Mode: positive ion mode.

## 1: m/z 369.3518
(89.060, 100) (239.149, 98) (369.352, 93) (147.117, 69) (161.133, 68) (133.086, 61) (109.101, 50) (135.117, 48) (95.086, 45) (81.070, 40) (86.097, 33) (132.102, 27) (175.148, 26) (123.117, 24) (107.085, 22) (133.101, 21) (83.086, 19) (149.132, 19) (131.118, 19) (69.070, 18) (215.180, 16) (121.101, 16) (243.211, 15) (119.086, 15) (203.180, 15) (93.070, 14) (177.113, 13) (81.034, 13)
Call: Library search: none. No formula scored well. Fragments with one fitting formula: 161.133 C12H17+, 149.132 C11H17+, 147.117 C11H15+, 135.117 C10H15+, 131.118 C6H15N2O+, 123.117 C9H15+, 121.101 C9H13+, 119.086 C9H11+, 109.101 C8H13+, 107.085 C8H11+, 95.086 C7H11+, 93.070 C7H9+, 89.060 C4H9O2+, 86.097 C5H12N+, 83.086 C6H11+, 81.070 C6H9+, 69.070 C5H9+. Possible markers: 89.060 (polyethylene glycol unit), 86.097 (leucine or isoleucine immonium). Observed at 0.8 min.

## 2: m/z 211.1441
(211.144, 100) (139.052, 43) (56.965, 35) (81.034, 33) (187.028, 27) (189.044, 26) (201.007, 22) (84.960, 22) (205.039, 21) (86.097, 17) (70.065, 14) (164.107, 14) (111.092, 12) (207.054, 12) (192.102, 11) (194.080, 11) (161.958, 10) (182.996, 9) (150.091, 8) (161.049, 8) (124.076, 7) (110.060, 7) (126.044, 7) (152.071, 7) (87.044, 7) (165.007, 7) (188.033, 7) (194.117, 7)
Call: C11H19N2O2+; most likely C11H15NO2 as [M+NH4]+. No structure assigned. Observed at 0.8 min.

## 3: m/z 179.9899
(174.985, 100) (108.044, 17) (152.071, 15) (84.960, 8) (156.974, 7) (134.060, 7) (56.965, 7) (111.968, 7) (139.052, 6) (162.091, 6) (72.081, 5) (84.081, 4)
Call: Likely inorganic or metal-containing ion. A better scan would help confirm this. Confidence 0.77. Observed at 0.8 min.

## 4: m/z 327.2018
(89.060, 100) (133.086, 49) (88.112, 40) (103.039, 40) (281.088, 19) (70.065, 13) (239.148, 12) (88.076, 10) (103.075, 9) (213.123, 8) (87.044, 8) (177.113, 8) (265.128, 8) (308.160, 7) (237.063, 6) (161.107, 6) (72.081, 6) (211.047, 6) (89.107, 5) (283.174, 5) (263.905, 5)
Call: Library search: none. No formula scored well. Fragments with one fitting formula: 161.107 C10H13N2+, 103.039 C4H7O3+, 89.107 C4H13N2+, 89.060 C4H9O2+, 88.112 C5H14N+, 88.076 C4H10NO+, 87.044 C4H7O2+, 72.081 C4H10N+, 70.065 C4H8N+. Possible markers: 89.060 (polyethylene glycol unit). Observed at 0.8 min.

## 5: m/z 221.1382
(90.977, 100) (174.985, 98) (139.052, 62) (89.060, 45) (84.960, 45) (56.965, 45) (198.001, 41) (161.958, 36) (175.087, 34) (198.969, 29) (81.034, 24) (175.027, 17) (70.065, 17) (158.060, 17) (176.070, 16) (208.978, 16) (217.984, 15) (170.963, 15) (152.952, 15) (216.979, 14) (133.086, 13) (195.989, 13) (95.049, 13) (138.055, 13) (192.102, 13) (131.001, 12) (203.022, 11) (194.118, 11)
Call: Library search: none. No formula scored well. Fragments with one fitting formula: 89.060 C4H9O2+, 70.065 C4H8N+. Possible markers: 89.060 (polyethylene glycol unit), 70.065 (proline immonium). Observed at 0.8 min.

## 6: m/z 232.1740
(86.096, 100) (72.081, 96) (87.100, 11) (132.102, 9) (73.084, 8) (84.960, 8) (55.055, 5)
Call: C11H23N2O3+; most likely C11H22N2O3 as [M+H]+. No structure assigned. Class: Carboxylic acids and derivatives. What was isolated is the M+1 isotope of that ion. Confidence 0.90. Observed at 0.8 min.

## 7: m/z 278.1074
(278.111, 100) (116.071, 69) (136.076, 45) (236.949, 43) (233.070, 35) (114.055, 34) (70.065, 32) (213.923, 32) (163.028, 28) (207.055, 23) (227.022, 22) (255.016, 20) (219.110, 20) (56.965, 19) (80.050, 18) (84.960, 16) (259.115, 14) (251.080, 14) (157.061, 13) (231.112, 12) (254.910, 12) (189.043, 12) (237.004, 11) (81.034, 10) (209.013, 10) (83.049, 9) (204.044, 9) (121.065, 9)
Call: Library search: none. No formula scored well. Fragments with one fitting formula: 121.065 C8H9O+, 116.071 C5H10NO2+, 114.055 C5H8NO2+, 83.049 C5H7O+, 81.034 C5H5O+, 80.050 C5H6N+, 70.065 C4H8N+. Possible markers: 70.065 (proline immonium). Observed at 0.8 min.

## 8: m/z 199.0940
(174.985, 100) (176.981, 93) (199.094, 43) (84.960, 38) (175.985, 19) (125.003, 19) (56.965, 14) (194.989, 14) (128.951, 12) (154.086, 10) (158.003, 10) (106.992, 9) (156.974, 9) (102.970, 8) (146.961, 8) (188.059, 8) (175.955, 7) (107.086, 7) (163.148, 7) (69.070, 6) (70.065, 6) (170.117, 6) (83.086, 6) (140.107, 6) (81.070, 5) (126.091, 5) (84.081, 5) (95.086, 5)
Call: Tentative composition C8H16NaO4+. Another ion of the same compound would help confirm this. Some main peaks are unassigned, so the spectrum may be mixed. Observed at 0.8 min.

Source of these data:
Source: Homo sapiens
MS platform: Q Exactive
Study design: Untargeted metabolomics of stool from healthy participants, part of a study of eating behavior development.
Clinical group: healthy
Method: C18 RP-UHPLC, Q Exactive, positive mode
Material: stool
Extract: ethanol-water (9:1)
Title: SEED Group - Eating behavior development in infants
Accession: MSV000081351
